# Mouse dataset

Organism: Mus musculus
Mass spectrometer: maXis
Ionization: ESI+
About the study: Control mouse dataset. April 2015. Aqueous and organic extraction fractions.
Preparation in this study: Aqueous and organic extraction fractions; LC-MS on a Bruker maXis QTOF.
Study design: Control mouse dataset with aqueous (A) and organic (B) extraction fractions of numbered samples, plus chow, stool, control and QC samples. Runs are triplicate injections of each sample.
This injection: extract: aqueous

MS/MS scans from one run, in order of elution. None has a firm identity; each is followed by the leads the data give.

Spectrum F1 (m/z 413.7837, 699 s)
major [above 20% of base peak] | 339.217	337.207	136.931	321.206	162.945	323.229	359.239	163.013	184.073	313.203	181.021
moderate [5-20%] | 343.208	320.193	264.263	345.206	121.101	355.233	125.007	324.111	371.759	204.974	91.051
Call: Fragments with one fitting formula: 121.101 C9H13+.

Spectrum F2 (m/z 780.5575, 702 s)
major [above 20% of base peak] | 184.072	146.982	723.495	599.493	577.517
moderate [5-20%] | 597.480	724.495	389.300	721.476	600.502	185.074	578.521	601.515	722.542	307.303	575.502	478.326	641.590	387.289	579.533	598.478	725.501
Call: Ion formula probably C44H79NO8P+. A better scan would help confirm this. Confidence 0.51.
Peaks:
- 724.495: C40H71NO8P+ (loss of C4H8)
- 723.495: C41H72O8P+ (loss of C3H7N)
- 722.542: C42H77NO6P+ (loss of C2H2O2)
- 721.476: C41H70O8P+ (loss of C3H9N)
- 641.590: C43H77O3+
- 601.515: C39H69O4+
- 579.533: C37H71O4+
- 577.517: C37H69O4+
- 575.502: C37H67O4+
- 478.326: C24H49NO6P+
- 387.289: C25H39O3+

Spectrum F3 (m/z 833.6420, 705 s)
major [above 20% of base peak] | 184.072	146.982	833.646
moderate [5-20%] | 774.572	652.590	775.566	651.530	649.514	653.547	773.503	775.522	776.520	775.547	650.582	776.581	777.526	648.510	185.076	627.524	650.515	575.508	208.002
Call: Ion formula probably C47H91N2NaO6P+. A better scan would help confirm this. Confidence 0.70.
Peaks:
- 833.646: C47H91N2NaO6P+ precursor
- 776.581: C43H82N2NaO6P+•
- 775.566: C43H81N2NaO6P+ (loss of C4H10)
- 774.572: C44H82NNaO6P+ (loss of C3H9N)
- 146.982: C2H5NaO4P+

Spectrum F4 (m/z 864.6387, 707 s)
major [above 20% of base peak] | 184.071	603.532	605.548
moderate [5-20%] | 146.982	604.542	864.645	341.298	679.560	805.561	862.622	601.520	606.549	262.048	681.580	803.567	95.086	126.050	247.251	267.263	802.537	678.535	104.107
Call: Fragments with one fitting formula: 104.107 C5H14NO+, 95.086 C7H11+.

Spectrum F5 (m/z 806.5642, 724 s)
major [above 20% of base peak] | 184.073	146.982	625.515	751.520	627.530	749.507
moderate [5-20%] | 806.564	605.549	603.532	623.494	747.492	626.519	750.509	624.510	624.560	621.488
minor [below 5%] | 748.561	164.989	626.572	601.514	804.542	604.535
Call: Ion C46H81NO8P+, likely [M+H]+ of C46H80NO8P; structure open. Confidence 0.88.
Peaks:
- 806.564: C46H81NO8P+ precursor
- 749.507: C43H74O8P+ (loss of C3H7N)
- 748.561: C44H79NO6P+ (loss of C2H2O2)
- 747.492: C43H72O8P+ (loss of C3H9N)
- 627.530: C41H71O4+
- 626.572: C38H76NO5+
- 605.549: C39H73O4+
- 603.532: C39H71O4+

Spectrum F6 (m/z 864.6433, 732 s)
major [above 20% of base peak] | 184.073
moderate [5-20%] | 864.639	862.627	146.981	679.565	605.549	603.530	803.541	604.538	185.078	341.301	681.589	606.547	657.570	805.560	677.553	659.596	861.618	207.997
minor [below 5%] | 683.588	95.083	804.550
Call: Ion C50H91NO8P+, likely [M+H]+ of C50H90NO8P; structure open. Class: Glycerophospholipids. Confidence 0.76.
Peaks:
- 864.639: C50H91NO8P+ precursor
- 659.596: C43H79O4+
- 606.547: C38H72NO4+
- 605.549: C39H73O4+
- 604.538: C35H75NO4P+
- 603.530: C39H71O4+

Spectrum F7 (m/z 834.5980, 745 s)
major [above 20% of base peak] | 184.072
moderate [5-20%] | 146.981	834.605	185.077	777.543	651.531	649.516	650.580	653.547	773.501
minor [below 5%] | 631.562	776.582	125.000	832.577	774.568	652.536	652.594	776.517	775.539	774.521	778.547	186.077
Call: Ion C48H85NO8P+, likely [M+H]+ of C48H84NO8P; structure open. Class: Glycerophospholipids. Confidence 0.92.
Peaks:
- 834.605: C48H85NO8P+ precursor
- 777.543: C45H78O8P+ (loss of C3H7N)
- 631.562: C41H75O4+
- 125.000: C2H6O4P+

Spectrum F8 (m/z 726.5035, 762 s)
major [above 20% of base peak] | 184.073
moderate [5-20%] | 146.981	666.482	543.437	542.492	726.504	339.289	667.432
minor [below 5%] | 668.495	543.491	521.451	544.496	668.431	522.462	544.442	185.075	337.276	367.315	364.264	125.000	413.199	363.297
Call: Tentatively the lipid PC 32:4 (C40H72NO8P, [M+H]+). Confidence 0.69.
Peaks:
- 726.504: C40H73NO8P+ precursor
- 668.495: C38H71NO6P+ (loss of C2H2O2)
- 667.432: C37H64O8P+ (loss of C3H9N)
- 666.482: C38H69NO6P+ (loss of C2H4O2)
- 543.437: C35H59O4+
- 542.492: C36H64NO2+
- 339.289: C21H39O3+

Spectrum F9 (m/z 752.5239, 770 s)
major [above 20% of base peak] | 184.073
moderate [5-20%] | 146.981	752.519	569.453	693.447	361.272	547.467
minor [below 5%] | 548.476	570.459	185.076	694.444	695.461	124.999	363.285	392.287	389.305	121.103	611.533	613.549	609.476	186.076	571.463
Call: Ion formula probably C42H75NO8P+. Confidence 0.50.
Peaks:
- 752.519: C42H75NO8P+ precursor
- 693.447: C39H66O8P+ (loss of C3H9N)
- 548.476: C31H67NO4P+
- 547.467: C35H63O4+
- 361.272: C23H37O3+

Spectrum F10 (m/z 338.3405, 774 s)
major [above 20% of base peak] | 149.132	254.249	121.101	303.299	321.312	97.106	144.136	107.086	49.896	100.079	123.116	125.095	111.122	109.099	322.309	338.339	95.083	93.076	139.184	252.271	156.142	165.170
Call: The ion is C22H44NO+. Much of the strong signal is not assigned to this ion.

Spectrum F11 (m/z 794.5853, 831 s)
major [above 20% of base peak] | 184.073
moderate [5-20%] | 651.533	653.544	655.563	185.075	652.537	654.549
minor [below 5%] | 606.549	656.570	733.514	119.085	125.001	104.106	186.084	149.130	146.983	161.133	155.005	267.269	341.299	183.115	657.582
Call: Ion formula probably C42H85NO10P+. Confidence 0.65.
Peaks:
- 653.544: C36H78O7P+
- 651.533: C36H76O7P+

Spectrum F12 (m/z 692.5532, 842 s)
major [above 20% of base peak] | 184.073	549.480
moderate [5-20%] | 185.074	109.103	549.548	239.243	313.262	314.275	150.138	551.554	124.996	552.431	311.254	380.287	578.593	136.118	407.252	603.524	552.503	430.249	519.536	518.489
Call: Ion C38H79NO7P+, likely [M+H]+ of C38H78NO7P; structure open. Confidence 0.76.
Peaks:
- 407.252: C20H40O6P+

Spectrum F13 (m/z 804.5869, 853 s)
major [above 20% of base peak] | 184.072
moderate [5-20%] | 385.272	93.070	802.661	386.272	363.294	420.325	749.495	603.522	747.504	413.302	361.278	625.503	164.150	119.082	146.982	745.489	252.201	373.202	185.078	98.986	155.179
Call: Ion formula probably C47H83NO7P+. Confidence 0.80.
Peaks:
- 155.179: C11H23+
- 93.070: C7H9+

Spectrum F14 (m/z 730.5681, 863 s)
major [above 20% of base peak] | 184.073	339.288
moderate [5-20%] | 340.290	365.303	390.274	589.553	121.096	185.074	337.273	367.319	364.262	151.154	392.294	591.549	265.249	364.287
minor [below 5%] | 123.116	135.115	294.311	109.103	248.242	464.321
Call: Ion formula probably C41H81NO7P+. Confidence 0.76.
Peaks:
- 589.553: C39H73O3+
- 390.274: C20H41NO4P+
- 367.319: C23H43O3+
- 365.303: C23H41O3+
- 339.288: C21H39O3+
- 337.273: C21H37O3+
- 135.115: C10H15+
- 123.116: C9H15+

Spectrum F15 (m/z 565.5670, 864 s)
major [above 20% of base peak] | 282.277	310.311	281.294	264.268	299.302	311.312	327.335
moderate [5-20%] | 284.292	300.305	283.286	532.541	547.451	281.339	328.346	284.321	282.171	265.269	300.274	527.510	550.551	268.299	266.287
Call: Ion formula probably C36H73N2O2+. Confidence 0.56.
Peaks:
- 327.335: C20H43N2O+
- 310.311: C20H40NO+
- 284.292: C18H38NO+
- 282.277: C18H36NO+
- 281.294: C18H37N2+
- 268.299: C18H38N+
- 264.268: C18H34N+
Candidates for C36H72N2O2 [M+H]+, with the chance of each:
- N-[2-(hexadecanoylamino)ethyl]octadecanamide, CCCCCCCCCCCCCCCCCC(=O)NCCNC(=O)CCCCCCCCCCCCCCC 34%
- N-[4-(hexadecanoylamino)butyl]hexadecanamide, CCCCCCCCCCCCCCCC(=O)NCCCCNC(=O)CCCCCCCCCCCCCCC 5%
- something else 61%

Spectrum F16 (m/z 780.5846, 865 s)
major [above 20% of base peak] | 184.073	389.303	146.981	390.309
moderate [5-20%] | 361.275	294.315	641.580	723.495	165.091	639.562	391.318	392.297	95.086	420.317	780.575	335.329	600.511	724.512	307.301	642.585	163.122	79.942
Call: Ion formula probably C45H83NO7P+. Class: Glycerophospholipids. Confidence 0.66.
Peaks:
- 391.318: C25H43O3+
- 389.303: C25H41O3+
- 335.329: C23H43O+
- 307.301: C21H39O+
- 294.315: C20H40N+
- 165.091: C10H13O2+
- 95.086: C7H11+

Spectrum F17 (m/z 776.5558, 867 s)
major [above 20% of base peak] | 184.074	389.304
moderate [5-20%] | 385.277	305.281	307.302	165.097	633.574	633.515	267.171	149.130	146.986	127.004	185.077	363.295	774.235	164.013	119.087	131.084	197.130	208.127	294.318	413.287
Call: Ion formula probably C45H79NO7P+. Confidence 0.73.
Peaks:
- 389.304: C25H41O3+
- 385.277: C28H35N+•
- 267.171: C12H28O4P+
- 197.130: C8H22O3P+

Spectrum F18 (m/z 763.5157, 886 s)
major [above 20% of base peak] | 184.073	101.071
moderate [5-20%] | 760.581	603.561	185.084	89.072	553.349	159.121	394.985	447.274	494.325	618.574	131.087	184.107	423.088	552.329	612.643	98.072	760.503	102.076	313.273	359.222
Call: Fragments with one fitting formula: 101.071 C4H9N2O+.

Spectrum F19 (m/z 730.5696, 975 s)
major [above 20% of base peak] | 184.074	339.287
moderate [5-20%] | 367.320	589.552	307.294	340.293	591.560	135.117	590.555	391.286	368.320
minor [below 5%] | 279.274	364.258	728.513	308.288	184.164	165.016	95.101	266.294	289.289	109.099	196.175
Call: Ion formula probably C41H81NO7P+. Confidence 0.59.
Peaks:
- 589.552: C39H73O3+
- 367.320: C23H43O3+
- 364.258: C18H39NO4P+
- 339.287: C21H39O3+
- 135.117: C10H15+

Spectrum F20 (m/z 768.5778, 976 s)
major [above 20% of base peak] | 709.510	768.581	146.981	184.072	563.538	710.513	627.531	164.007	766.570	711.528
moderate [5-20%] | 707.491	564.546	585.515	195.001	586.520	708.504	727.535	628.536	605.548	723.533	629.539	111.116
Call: Fragments with one fitting formula: 111.116 C8H15+.

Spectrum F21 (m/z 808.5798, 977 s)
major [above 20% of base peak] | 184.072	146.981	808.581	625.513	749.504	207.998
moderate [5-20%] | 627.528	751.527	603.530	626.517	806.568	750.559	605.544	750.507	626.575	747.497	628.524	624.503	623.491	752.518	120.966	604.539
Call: Ion formula probably C44H84NNaO8P+. A better scan would help confirm this. Confidence 0.82.
Peaks:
- 808.581: C44H84NNaO8P+ precursor
- 752.518: C40H76NNaO8P+ (loss of C4H8)
- 751.527: C41H77NaO8P+ (loss of C3H7N)
- 750.559: C44H79O7P+•
- 749.504: C41H75NaO8P+ (loss of C3H9N)
- 207.998: C3H8NNaO6P+
- 146.981: C2H5NaO4P+

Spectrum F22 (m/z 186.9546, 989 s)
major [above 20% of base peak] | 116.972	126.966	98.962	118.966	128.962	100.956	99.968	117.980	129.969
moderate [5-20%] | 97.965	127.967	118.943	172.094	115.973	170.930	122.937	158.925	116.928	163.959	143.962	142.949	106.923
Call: Likely inorganic or metal-containing ion. Confidence 0.80.
